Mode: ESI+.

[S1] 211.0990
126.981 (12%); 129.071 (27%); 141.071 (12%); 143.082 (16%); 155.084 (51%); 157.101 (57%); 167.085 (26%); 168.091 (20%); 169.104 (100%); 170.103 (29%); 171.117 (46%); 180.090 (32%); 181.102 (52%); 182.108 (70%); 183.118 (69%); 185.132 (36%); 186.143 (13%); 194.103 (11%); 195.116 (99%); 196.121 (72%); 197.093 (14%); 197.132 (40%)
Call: Small ions: 157.101 C12H13+, 141.071 C11H9+. Formula: undetermined. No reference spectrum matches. RT 6.2 min.

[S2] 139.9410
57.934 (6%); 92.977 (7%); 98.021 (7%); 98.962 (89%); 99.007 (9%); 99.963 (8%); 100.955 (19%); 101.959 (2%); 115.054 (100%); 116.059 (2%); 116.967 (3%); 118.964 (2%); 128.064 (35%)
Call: Likely inorganic or metal-containing ion. Estimated probability 0.80. RT 5.8 min.

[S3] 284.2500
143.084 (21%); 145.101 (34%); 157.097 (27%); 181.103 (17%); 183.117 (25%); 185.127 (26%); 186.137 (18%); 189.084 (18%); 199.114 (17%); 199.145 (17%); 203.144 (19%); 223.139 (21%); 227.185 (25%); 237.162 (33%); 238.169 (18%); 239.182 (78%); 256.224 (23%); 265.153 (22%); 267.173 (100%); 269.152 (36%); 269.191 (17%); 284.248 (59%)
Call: Formula: undetermined. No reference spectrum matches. RT 6.4 min.

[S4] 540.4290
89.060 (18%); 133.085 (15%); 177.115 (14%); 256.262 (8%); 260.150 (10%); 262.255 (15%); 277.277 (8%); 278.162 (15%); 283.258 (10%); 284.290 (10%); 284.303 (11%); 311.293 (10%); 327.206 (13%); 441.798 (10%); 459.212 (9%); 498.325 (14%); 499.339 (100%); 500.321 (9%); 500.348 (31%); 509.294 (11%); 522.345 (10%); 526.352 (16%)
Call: Best ion formula, uncertain: C31H58NO6+. A better scan would help confirm this. RT 6.3 min.

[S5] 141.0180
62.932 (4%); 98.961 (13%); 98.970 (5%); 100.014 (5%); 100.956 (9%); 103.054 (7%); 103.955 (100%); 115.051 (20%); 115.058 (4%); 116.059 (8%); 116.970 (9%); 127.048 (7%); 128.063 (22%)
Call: Likely inorganic or metal-containing ion. Estimated probability 0.80. RT 6.0 min.

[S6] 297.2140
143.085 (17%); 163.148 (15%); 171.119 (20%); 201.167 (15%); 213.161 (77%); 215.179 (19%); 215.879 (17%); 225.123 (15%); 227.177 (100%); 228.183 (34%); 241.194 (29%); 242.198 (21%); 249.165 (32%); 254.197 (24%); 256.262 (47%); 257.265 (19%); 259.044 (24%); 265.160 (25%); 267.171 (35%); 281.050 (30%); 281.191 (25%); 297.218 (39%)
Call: Formula: undetermined. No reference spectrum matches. RT 6.3 min.

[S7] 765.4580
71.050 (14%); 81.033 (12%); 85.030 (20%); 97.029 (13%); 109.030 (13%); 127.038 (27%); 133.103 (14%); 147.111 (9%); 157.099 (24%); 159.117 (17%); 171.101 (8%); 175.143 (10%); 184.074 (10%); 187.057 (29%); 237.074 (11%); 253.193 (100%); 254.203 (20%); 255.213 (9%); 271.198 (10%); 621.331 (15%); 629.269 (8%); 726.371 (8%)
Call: Small ions: 159.117 C12H15+, 97.029 C5H5O2+, 71.050 C4H7O+. Formula: undetermined. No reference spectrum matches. RT 5.6 min.

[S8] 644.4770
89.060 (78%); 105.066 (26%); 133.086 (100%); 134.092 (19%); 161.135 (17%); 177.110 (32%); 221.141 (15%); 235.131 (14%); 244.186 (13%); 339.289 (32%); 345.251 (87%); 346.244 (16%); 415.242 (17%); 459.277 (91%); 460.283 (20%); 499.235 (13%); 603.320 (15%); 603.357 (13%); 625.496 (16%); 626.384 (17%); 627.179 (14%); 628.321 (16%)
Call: Small ions: 105.066 C3H9N2O2+, 89.060 C4H9O2+. Commonly read as 89.060 (polyethylene glycol unit), though other structures fit. Formula: undetermined. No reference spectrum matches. RT 5.7 min.

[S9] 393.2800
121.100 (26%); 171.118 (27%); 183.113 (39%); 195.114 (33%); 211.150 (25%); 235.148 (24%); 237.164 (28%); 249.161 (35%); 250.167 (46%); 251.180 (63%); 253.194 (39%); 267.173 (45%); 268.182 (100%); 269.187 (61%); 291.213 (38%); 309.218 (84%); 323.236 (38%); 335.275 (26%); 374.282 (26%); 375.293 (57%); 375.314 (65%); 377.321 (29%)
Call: Best ion formula, uncertain: C27H37O2+. RT 6.3 min.

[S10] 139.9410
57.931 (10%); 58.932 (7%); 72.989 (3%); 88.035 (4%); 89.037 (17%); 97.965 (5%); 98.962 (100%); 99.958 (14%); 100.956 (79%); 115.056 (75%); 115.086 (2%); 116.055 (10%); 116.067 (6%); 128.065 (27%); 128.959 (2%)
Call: Likely inorganic or metal-containing ion. Estimated probability 0.80. RT 5.8 min.

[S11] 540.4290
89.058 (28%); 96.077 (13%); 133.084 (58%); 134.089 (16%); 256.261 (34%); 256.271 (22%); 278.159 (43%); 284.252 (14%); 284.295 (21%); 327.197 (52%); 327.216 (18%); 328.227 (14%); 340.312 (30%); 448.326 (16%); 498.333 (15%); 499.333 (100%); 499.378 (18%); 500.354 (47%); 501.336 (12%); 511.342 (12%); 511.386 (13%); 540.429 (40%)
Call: Best ion formula, uncertain: C31H58NO6+. A better scan would help confirm this. RT 6.3 min.

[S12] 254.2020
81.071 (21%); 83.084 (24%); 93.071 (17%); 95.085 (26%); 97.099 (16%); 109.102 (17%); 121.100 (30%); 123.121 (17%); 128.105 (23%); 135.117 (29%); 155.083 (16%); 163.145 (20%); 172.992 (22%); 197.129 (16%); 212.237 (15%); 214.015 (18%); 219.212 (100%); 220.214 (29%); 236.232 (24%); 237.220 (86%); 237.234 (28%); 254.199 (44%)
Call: Formula: undetermined. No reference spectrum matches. RT 5.7 min.

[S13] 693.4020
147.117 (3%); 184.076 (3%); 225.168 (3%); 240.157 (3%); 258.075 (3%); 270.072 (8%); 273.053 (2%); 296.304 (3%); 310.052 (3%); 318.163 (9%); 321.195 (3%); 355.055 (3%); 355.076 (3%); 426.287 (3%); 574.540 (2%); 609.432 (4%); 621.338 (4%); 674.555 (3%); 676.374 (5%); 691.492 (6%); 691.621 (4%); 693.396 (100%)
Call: Losses from the precursor: NH3 to 676.374. Small ions: 147.117 C11H15+. Formula: undetermined. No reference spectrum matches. RT 6.3 min.

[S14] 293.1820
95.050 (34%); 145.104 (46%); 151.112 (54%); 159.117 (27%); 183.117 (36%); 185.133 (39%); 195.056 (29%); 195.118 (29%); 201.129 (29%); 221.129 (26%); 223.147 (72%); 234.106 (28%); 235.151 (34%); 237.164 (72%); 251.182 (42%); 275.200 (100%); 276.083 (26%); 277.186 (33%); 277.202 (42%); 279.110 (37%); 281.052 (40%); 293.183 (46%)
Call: Formula: undetermined. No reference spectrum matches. RT 5.6 min.

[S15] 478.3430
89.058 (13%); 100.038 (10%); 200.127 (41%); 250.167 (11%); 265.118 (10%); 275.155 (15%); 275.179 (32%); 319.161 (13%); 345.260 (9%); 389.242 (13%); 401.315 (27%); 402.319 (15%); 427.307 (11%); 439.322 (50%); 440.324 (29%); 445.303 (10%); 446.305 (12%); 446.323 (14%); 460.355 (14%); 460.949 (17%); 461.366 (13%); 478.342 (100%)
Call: Formula: undetermined. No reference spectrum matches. RT 6.3 min.

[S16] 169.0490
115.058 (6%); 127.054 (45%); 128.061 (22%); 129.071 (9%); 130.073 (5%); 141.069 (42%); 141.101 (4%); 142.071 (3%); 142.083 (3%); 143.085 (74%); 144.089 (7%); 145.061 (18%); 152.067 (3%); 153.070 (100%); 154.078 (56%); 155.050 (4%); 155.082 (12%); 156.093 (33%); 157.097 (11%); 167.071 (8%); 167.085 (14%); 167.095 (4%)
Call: Formula: undetermined. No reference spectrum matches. RT 6.3 min.

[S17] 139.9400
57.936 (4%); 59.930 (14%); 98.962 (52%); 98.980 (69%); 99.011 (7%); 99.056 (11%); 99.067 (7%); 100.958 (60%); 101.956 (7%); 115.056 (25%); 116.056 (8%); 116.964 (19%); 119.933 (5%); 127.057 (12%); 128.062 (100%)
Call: Likely inorganic or metal-containing ion. A better scan would help confirm this. Estimated probability 0.78. RT 6.4 min.

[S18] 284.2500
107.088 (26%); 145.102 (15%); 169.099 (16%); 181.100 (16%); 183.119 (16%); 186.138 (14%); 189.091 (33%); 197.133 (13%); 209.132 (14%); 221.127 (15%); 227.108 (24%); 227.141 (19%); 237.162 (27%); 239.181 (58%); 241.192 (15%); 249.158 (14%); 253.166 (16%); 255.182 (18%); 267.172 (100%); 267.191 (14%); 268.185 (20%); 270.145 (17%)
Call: Formula: undetermined. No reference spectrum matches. RT 6.4 min.

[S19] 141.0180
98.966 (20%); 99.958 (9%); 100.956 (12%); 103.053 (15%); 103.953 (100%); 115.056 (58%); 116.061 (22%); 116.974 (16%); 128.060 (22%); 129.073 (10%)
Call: Likely inorganic or metal-containing ion. Estimated probability 0.80. RT 6.0 min.

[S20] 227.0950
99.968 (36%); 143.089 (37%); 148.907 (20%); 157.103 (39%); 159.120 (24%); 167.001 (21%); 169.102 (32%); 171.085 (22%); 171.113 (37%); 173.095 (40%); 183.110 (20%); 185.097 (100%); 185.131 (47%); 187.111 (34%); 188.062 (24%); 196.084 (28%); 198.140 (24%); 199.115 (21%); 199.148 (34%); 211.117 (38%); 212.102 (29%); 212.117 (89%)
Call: Small ions: 169.102 C13H13+. Formula: undetermined. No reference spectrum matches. RT 6.1 min.

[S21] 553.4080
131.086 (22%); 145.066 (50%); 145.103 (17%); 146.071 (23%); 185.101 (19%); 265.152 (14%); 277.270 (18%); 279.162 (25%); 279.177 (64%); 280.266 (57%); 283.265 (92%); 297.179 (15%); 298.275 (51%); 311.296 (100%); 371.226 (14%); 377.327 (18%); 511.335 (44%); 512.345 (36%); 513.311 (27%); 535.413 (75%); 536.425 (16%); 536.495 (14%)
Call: Small ions: 131.086 C10H11+. Formula: undetermined. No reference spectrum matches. RT 6.3 min.

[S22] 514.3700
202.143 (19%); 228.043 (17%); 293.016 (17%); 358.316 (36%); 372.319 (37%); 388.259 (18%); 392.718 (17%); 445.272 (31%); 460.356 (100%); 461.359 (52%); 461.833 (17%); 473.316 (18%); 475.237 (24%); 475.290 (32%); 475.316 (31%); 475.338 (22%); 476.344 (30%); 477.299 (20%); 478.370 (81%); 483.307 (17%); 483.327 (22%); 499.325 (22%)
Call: Losses from the precursor: CH5N to 483.327. Formula: undetermined. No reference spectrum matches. RT 6.3 min.

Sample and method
Sample origin: Lecanicillium psalliotae
MS platform: Xevo TQ MS
Study design: Pure cultures of the hyperparasitic fungus Lecanicillium psalliotae were grown on different solid substrates (oats, brown rice, white rice, coffee) to compare their metabolite profiles. Runs include blanks and a pooled QC.
Medium: oats
Strain: H35
Title: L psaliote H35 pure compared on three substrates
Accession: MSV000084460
